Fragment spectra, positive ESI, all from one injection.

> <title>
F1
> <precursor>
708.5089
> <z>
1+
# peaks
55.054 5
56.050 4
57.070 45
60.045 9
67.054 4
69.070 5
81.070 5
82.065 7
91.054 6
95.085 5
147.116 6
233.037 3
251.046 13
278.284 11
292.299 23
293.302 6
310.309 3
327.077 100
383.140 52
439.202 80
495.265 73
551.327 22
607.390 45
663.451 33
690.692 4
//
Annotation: Mass differences fit C2H7N to 663.451. Fragments with one fitting formula: 147.116 C11H15+, 95.085 C7H11+, 91.054 C7H7+, 82.065 C5H8N+, 81.070 C6H9+, 60.045 C2H6NO+, 57.070 C4H9+, 55.054 C4H7+. Retention time: 4.6 min.

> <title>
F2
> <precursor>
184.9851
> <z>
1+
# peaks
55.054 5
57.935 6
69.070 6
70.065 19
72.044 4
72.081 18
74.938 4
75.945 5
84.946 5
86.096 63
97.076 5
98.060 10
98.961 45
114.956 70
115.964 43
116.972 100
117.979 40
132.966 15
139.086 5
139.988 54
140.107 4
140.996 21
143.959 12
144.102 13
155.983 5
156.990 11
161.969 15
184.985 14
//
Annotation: Reads as inorganic or metal-containing ion. Confidence 0.80. Retention time: 4.2 min.

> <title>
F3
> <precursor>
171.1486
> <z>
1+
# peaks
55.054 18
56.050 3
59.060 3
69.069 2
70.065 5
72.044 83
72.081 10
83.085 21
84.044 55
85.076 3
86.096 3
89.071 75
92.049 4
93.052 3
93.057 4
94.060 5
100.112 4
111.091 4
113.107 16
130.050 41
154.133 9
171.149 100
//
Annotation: Likely formula C9H18N2O ([M+H]+, ion C9H19N2O+). Confidence 0.80. Retention time: 4.2 min.
Annotated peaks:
55.054 = C4H7+ (C5H12N2O lost)
70.065 = C4H8N+ (C5H11NO lost)
72.044 = C3H6NO+ (C6H13N lost)
72.081 = C4H10N+ (C5H9NO lost)
83.085 = C6H11+ (C3H8N2O lost)
84.044 = C4H6NO+ (C5H13N lost)
89.071 = C3H9N2O+ (C6H10 lost)
92.049 = C6H6N+ (C3H13NO lost)
100.112 = C6H14N+ (C3H5NO lost)
111.091 = C6H11N2+ (C3H8O lost)
113.107 = C6H13N2+ (C3H6O lost)
171.149 = C9H19N2O+ precursor

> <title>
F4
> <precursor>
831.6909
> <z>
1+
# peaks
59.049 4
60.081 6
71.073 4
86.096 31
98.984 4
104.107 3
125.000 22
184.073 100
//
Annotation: Tentative composition C47H96N2O7P+. This ion alone may not settle the call. Confidence 0.81. Retention time: 4.2 min.
Annotated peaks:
60.081 = C3H10N+
86.096 = C5H12N+
98.984 = H4O4P+
125.000 = C2H6O4P+
184.073 = C5H15NO4P+

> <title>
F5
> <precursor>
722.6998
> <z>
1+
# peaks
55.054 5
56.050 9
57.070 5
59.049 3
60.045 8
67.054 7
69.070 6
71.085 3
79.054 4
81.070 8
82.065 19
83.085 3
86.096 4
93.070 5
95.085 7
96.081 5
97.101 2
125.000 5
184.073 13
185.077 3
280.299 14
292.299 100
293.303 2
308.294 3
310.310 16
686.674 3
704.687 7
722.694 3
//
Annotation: Likely formula C46H91NO4 ([M+H]+, ion C46H92NO4+). Confidence 0.89. Retention time: 4.5 min.
Annotated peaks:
55.054 = C4H7+
56.050 = C3H6N+
57.070 = C4H9+
60.045 = C2H6NO+
67.054 = C5H7+
69.070 = C5H9+
79.054 = C6H7+
81.070 = C6H9+
82.065 = C5H8N+
93.070 = C7H9+
95.085 = C7H11+
96.081 = C6H10N+
280.299 = C19H38N+
292.299 = C20H38N+
310.310 = C20H40NO+
722.694 = C46H92NO4+ precursor

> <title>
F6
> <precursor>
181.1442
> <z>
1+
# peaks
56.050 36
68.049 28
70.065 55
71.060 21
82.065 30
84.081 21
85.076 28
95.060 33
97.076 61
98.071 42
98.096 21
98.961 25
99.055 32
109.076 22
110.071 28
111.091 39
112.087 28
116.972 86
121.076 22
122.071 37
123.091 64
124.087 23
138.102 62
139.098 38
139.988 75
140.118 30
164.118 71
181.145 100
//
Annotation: The ion is C9H17N4+. Confidence 0.95. Retention time: 4.2 min.
Annotated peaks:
56.050 = C3H6N+ (C6H11N3 lost)
68.049 = C4H6N+ (C5H11N3 lost)
70.065 = C4H8N+ (C5H9N3 lost)
71.060 = C3H7N2+ (C6H10N2 lost)
82.065 = C5H8N+ (C4H9N3 lost)
84.081 = C5H10N+ (C4H7N3 lost)
85.076 = C4H9N2+ (C5H8N2 lost)
95.060 = C5H7N2+ (C4H10N2 lost)
97.076 = C5H9N2+ (C4H8N2 lost)
98.071 = C4H8N3+ (C5H9N lost)
98.096 = C6H12N+ (C3H5N3 lost)
109.076 = C6H9N2+ (C3H8N2 lost)
110.071 = C5H8N3+ (C4H9N lost)
111.091 = C6H11N2+ (C3H6N2 lost)
112.087 = C5H10N3+ (C4H7N lost)
121.076 = C7H9N2+ (C2H8N2 lost)
122.071 = C6H8N3+ (C3H9N lost)
123.091 = C7H11N2+ (C2H6N2 lost)
124.087 = C6H10N3+ (C3H7N lost)
138.102 = C7H12N3+ (C2H5N lost)
139.098 = C6H11N4+ (C3H6 lost)
140.118 = C7H14N3+ (C2H3N lost)
164.118 = C9H14N3+ (NH3 lost)
181.145 = C9H17N4+ precursor

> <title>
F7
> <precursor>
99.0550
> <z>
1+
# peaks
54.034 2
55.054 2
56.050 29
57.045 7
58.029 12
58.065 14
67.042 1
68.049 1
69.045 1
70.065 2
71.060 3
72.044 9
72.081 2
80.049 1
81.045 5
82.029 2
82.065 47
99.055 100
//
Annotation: Likely formula C4H6N2O ([M+H]+, ion C4H7N2O+). Confidence 0.87. Retention time: 4.4 min.
Annotated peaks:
54.034 = C3H4N+ (CH3NO lost)
56.050 = C3H6N+ (HNCO lost)
57.045 = C2H5N2+ (C2H2O lost)
58.029 = C2H4NO+ (C2H3N lost)
71.060 = C3H7N2+ (CO lost)
72.044 = C3H6NO+ (HCN lost)
81.045 = C4H5N2+ (H2O lost)
82.029 = C4H4NO+ (NH3 lost)
99.055 = C4H7N2O+ precursor

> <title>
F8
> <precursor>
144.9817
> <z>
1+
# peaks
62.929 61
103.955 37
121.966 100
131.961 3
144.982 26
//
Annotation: Reads as inorganic or metal-containing ion. Confidence 0.80. Retention time: 4.2 min.

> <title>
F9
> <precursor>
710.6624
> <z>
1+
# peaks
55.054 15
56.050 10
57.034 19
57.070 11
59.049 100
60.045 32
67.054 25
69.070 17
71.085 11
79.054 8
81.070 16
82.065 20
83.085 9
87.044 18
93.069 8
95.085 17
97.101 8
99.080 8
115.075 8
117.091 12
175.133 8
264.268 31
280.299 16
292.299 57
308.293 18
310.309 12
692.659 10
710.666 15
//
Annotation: Tentatively the lipid Cer 44:1;O4 (C44H87NO5, [M+H]+). A better scan would help confirm this. Confidence 0.66. Retention time: 4.2 min.
Annotated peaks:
55.054 = C4H7+
56.050 = C3H6N+
57.034 = C3H5O+
57.070 = C4H9+
59.049 = C3H7O+
60.045 = C2H6NO+
67.054 = C5H7+
69.070 = C5H9+
71.085 = C5H11+
79.054 = C6H7+
81.070 = C6H9+
82.065 = C5H8N+
83.085 = C6H11+
87.044 = C4H7O2+
93.069 = C7H9+
95.085 = C7H11+
97.101 = C7H13+
99.080 = C6H11O+
115.075 = C6H11O2+
117.091 = C6H13O2+
175.133 = C9H19O3+
264.268 = C18H34N+
280.299 = C19H38N+
292.299 = C20H38N+
308.293 = C20H38NO+
310.309 = C20H40NO+
710.666 = C44H88NO5+ precursor

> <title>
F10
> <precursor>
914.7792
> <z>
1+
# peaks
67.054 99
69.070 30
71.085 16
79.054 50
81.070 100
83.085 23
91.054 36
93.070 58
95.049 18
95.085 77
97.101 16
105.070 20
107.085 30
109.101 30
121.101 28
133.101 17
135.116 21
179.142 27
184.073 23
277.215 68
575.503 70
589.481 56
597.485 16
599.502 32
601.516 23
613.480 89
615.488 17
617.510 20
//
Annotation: Tentative composition C57H104NO7+. Confidence 0.58. Retention time: 4.6 min.
Annotated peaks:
67.054 = C5H7+
69.070 = C5H9+
71.085 = C5H11+
79.054 = C6H7+
81.070 = C6H9+
83.085 = C6H11+
91.054 = C7H7+
93.070 = C7H9+
95.049 = C6H7O+
95.085 = C7H11+
97.101 = C7H13+
105.070 = C8H9+
107.085 = C8H11+
109.101 = C8H13+
121.101 = C9H13+
133.101 = C10H13+
135.116 = C10H15+
179.142 = C12H19O+
184.073 = C9H12O4+•
277.215 = C18H29O2+
575.503 = C37H67O4+
589.481 = C37H65O5+
597.485 = C39H65O4+
599.502 = C39H67O4+
601.516 = C39H69O4+
613.480 = C39H65O5+

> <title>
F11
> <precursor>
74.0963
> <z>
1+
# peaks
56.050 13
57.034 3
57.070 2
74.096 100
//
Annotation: Tentative composition C4H12N+. May be an in-source fragment. Retention time: 4.3 min.

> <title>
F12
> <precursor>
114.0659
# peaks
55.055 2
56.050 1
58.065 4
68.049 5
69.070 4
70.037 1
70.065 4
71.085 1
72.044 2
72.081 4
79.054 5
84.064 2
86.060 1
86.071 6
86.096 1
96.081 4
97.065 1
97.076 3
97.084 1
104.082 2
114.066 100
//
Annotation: Likely formula C4H7N3O ([M+H]+, ion C4H8N3O+). Retention time: 4.4 min.

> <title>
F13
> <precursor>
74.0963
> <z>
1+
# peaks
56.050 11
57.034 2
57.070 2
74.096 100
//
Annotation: Tentative composition C4H12N+. May be an in-source fragment. Retention time: 4.5 min.

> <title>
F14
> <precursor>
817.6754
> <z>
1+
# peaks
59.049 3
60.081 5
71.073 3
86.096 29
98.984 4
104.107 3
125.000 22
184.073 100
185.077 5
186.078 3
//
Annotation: Fragments with one fitting formula: 86.096 C5H12N+, 60.081 C3H10N+. Retention time: 4.5 min.

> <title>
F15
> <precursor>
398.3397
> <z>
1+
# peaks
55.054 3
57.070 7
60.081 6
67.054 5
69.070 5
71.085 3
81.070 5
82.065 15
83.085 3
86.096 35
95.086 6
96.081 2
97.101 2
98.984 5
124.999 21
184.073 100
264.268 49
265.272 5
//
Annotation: Fragments with one fitting formula: 95.086 C7H11+, 86.096 C5H12N+, 82.065 C5H8N+, 69.070 C5H9+, 60.081 C3H10N+, 57.070 C4H9+. Retention time: 4.5 min.

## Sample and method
Organism or sample type: Mus musculus
Mass spectrometer: Q Exactive
Method: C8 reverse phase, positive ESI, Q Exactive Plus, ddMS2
Material: stomach tissue
Health: Chagas disease (infected)
Time: 89 days
Stomach position: right
Study: Mice GIMap Stomach Positive
